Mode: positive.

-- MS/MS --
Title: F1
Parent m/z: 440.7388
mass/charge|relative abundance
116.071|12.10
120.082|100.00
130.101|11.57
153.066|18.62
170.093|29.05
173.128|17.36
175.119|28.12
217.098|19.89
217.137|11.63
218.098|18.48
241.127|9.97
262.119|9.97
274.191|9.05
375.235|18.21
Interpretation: Low-mass fragments fit 153.066 C7H9N2O2+, 116.071 C5H10NO2+. Retention 207 s.

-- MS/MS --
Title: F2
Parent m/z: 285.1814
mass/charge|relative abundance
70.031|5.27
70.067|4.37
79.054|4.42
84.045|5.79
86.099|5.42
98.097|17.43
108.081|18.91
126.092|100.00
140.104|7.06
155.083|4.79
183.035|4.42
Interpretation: C14H25N2O4+; most likely C14H24N2O4 as [M+H]+. No structure assigned. Retention 212 s.
Fragment ions: 126.092 C7H12NO+; 108.081 C7H10N+; 98.097 C6H12N+; 84.045 C4H6NO+; 79.054 C6H7+

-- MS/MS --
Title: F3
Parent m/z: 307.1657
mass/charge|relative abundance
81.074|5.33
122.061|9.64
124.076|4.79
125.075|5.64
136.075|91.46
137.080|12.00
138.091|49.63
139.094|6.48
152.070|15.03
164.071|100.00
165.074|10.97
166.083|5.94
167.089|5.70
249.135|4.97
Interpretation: Ion formula C16H23N2O4+; adduct and structure open. A better scan would help confirm this. Retention 212 s.
Fragment ions: 164.071 C9H10NO2+; 152.070 C8H10NO2+; 138.091 C8H12NO+; 136.075 C8H10NO+; 124.076 C7H10NO+; 122.061 C7H8NO+

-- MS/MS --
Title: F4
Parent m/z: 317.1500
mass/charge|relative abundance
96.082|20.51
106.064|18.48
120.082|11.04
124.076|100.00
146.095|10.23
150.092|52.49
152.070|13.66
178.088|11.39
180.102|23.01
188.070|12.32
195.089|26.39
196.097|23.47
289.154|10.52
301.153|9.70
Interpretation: C17H21N2O4+; most likely C17H20N2O4 as [M+H]+. No structure assigned. A better scan would help confirm this. Retention 214 s.
Fragment ions: 289.154 C16H21N2O3+ loss of CO; 196.097 C10H14NO3+; 195.089 C10H13NO3+•; 188.070 C11H10NO2+; 180.102 C10H14NO2+; 152.070 C8H10NO2+; 150.092 C9H12NO+; 124.076 C7H10NO+; 120.082 C8H10N+; 106.064 C7H8N+

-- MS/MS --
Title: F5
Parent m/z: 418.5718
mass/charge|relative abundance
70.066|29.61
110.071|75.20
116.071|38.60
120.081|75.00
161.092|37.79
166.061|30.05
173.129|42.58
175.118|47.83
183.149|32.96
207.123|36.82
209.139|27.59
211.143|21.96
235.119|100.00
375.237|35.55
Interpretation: Low-mass fragments fit 173.129 C8H17N2O2+, 161.092 C6H13N2O3+, 120.081 C8H10N+, 116.071 C5H10NO2+, 110.071 C5H8N3+. Commonly read as 120.081 (phenylalanine immonium), 110.071 (histidine immonium), though other structures fit. Retention 215 s.

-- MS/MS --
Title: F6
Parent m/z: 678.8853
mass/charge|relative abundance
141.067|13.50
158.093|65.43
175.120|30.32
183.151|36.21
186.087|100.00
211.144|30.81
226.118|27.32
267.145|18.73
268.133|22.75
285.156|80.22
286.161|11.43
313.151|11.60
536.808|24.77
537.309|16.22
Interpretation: No confident match or formula. Retention 216 s.

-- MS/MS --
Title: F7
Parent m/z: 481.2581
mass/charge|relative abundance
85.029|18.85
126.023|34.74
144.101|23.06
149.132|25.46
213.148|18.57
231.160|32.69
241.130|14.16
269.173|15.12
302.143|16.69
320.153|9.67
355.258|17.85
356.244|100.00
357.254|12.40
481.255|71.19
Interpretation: Unknown. Retention 222 s.

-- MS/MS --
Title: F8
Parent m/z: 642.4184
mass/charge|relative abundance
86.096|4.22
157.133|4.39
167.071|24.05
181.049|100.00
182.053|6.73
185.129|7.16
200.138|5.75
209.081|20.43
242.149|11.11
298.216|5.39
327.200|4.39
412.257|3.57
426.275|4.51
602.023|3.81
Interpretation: C30H56N7O8+; most likely C30H55N7O8 as [M+H]+. No structure assigned. A better scan would help confirm this. Retention 223 s.
Fragment ions: 327.200 C10H27N6O6+; 242.149 C11H20N3O3+; 209.081 C11H13O4+; 185.129 C9H17N2O2+; 181.049 C9H9O4+; 167.071 C9H11O3+; 157.133 C8H17N2O+; 86.096 C5H12N+

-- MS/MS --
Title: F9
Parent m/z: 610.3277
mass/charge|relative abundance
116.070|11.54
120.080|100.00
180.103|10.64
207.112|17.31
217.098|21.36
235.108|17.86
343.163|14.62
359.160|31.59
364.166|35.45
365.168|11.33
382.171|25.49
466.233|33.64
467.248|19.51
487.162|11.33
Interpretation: Low-mass fragments fit 120.080 C8H10N+, 116.070 C5H10NO2+. Commonly read as 120.080 (phenylalanine immonium), though other structures fit. Retention 246 s.

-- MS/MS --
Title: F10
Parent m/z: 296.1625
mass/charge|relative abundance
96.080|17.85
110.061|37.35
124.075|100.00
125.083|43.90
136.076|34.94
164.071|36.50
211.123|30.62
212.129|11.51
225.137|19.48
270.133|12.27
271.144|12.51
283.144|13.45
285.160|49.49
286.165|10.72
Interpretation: Low-mass fragments fit 136.076 C8H10NO+, 110.061 C6H8NO+. Commonly read as 136.076 (tyrosine immonium), though other structures fit. Retention 251 s.

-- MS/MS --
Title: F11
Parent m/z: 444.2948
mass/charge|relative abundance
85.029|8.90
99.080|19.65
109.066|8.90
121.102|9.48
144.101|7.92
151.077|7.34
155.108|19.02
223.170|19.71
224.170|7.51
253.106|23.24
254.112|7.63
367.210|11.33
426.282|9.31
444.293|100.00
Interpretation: Low-mass fragments fit 121.102 C9H13+, 85.029 C4H5O2+. Retention 254 s.

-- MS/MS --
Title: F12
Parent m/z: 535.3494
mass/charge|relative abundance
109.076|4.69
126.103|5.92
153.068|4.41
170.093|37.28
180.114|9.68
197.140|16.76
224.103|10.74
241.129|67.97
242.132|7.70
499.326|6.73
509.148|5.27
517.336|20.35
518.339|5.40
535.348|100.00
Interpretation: C28H47N4O6+; most likely C28H46N4O6 as [M+H]+. No structure assigned. Retention 262 s.
Ranked candidates for C28H46N4O6 [M+H]+: 11% Cn1cncc1CC(NC(=O)CCNC(=O)CCCCCCCC=CCCCCCCCC(=O)O)C(=O)O (in silico); 89% something else
Fragment ions: 535.348 precursor; 241.129 C10H17N4O3+; 224.103 C10H14N3O3+; 197.140 C9H17N4O+; 180.114 C9H14N3O+; 170.093 C7H12N3O2+; 126.103 C6H12N3+; 109.076 C6H9N2+

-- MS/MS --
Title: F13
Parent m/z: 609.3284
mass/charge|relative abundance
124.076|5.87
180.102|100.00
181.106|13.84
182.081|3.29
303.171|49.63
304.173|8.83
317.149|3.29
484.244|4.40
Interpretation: C33H45N4O7+; most likely C33H44N4O7 as [M+H]+. No structure assigned. Class: Tetrapyrroles and derivatives. Retention 272 s.
Ranked candidates for C33H44N4O7 [M+H]+: 30% CCC1=C(C)C(Cc2[nH]c(Cc3[nH]c(CC4NC(=O)C(C)=C4CCO)c(C)c3CCC(=O)O)c(CCC(=O)O)c2C)NC1=O; 4% CC=C1C(=O)NC(Cc2[nH]c(Cc3[nH]c(=CC4NC(=O)C(C)C4CC)c(=CO)c3CCC(=O)O)c(CCC(=O)O)c2C)C1C; 4% CCC1C(=O)NC(Cc2[nH]c(Cc3[nH]c(C=C4NC(=O)C(C)C4CC)c(C)c3CCC(=O)O)c(CCC(=O)O)c2C)C1=CO; 62% something else
Fragment ions: 484.244 C26H34N3O6+; 303.171 C17H23N2O3+; 180.102 C10H14NO2+; 124.076 C7H10NO+

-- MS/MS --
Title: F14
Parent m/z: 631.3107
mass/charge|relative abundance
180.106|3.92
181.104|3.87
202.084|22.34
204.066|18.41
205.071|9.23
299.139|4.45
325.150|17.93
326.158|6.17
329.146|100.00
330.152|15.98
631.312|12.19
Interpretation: Ion formula probably C33H44N4NaO7+. Retention 278 s.
Ranked candidates for C33H44N4O7 [M+Na]+: 25% CCC1=C(C)C(Cc2[nH]c(Cc3[nH]c(CC4NC(=O)C(C)=C4CCO)c(C)c3CCC(=O)O)c(CCC(=O)O)c2C)NC1=O; 75% something else
Fragment ions: 631.312 precursor; 329.146 C13H21N4O6+; 326.158 C14H25NNaO6+; 325.150 C14H21N4O5+; 299.139 C17H19N2O3+; 205.071 C8H13O6+; 204.066 C11H10NO3+; 202.084 C10H13NNaO2+

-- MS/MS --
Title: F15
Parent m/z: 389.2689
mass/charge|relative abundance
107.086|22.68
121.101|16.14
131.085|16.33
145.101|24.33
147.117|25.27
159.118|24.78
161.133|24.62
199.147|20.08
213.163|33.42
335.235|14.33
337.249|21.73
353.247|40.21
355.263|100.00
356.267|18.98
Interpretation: Ion formula C24H37O4+; adduct and structure open. Class: Steroids and steroid derivatives. Retention 279 s.
Fragment ions: 353.247 C24H33O2+ loss of 2 H2O; 213.163 C16H21+; 161.133 C12H17+; 159.118 C12H15+; 147.117 C11H15+; 145.101 C11H13+; 131.085 C10H11+; 121.101 C9H13+; 107.086 C8H11+

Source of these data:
Source: Acinonyx jubatus
Instrument: maXis
Material: feces
Time: day 22 of diet change
Health: healthy
Project: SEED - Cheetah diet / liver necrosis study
Tags: cheetah, liver, diet, food, fecal
